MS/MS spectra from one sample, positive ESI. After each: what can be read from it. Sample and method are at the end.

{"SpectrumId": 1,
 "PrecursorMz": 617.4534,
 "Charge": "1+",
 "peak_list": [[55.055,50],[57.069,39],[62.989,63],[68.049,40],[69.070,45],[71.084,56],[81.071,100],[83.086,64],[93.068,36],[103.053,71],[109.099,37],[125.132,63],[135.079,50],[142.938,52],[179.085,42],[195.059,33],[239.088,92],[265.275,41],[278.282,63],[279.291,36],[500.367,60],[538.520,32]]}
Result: Best ion formula, uncertain: C34H66O7P+. RT = 11.4 min

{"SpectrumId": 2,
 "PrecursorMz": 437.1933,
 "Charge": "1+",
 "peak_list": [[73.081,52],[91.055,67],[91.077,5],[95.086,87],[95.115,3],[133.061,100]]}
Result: Ion formula C24H30NaO6+; adduct and structure open. This scan alone may not settle the call. RT = 11.4 min.
Peak assignments: 95.086 C7H11+; 133.061 C7H10NaO+

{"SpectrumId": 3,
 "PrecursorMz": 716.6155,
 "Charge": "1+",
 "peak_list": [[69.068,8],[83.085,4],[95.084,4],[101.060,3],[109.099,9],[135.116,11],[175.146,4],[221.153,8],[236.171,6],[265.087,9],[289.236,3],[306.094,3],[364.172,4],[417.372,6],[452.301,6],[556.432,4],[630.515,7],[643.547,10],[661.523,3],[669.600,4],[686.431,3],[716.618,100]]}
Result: Small ions: 135.116 C10H15+, 101.060 C5H9O2+, 83.085 C6H11+. RT = 11.4 min

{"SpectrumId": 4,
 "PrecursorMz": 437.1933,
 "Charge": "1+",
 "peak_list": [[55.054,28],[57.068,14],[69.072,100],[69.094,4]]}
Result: Best ion formula, uncertain: C24H30NaO6+. Much of the strong signal is not assigned to this ion. RT = 11.4 min

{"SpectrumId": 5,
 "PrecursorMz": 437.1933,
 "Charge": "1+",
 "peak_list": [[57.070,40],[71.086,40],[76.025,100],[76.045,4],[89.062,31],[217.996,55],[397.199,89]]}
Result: Best ion formula, uncertain: C24H30NaO6+. RT = 11.4 min.
Peak assignments: 57.070 C4H9+; 71.086 C5H11+

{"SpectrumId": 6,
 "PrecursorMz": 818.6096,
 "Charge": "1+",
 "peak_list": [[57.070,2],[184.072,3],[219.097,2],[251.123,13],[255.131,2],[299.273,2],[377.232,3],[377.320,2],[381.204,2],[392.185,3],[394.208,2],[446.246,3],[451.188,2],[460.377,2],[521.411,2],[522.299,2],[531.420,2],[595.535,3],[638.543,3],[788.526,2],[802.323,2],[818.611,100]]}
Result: Neutral losses: C6H12O6 to 638.543. Small ions: 57.070 C4H9+. RT = 11.5 min

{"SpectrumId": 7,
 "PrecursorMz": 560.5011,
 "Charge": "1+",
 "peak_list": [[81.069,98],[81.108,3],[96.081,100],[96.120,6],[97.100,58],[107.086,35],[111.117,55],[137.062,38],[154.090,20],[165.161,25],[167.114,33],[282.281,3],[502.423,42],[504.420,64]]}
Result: Small ions: 111.117 C8H15+, 107.086 C8H11+, 97.100 C7H13+, 96.081 C6H10N+, 81.069 C6H9+. RT = 11.5 min

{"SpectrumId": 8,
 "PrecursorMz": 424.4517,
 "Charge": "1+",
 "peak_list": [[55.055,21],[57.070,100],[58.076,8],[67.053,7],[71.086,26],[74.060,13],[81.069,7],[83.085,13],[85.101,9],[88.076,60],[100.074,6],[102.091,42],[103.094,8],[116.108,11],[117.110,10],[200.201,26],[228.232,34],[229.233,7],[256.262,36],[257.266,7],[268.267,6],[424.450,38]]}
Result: Ion C28H58NO+, likely [M+H]+ of C28H57NO; structure open. Likely class: Fatty Acyls. RT = 11.5 min.
Candidates for C28H57NO [M+H]+, with the chance of each: N-dodecylhexadecanamide, CCCCCCCCCCCCCCCC(=O)NCCCCCCCCCCCC 13%; N-hexadecyldodecanamide, CCCCCCCCCCCCCCCCNC(=O)CCCCCCCCCCC 13%; N-tetradecyltetradecanamide, CCCCCCCCCCCCCCNC(=O)CCCCCCCCCCCCC 6%; none of these 68%
Peak assignments: 55.055 C4H7+; 57.070 C4H9+; 71.086 C5H11+; 74.060 C3H8NO+; 81.069 C6H9+; 83.085 C6H11+; 85.101 C6H13+; 88.076 C4H10NO+; 102.091 C5H12NO+; 200.201 C12H26NO+; 228.232 C14H30NO+ loss of C14H28; 256.262 C16H34NO+ loss of C12H24; 424.450 C28H58NO+ precursor

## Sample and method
Sample origin: Tunicata
Mass spectrometer: 6545 Q-TOF LC/MS
Preparation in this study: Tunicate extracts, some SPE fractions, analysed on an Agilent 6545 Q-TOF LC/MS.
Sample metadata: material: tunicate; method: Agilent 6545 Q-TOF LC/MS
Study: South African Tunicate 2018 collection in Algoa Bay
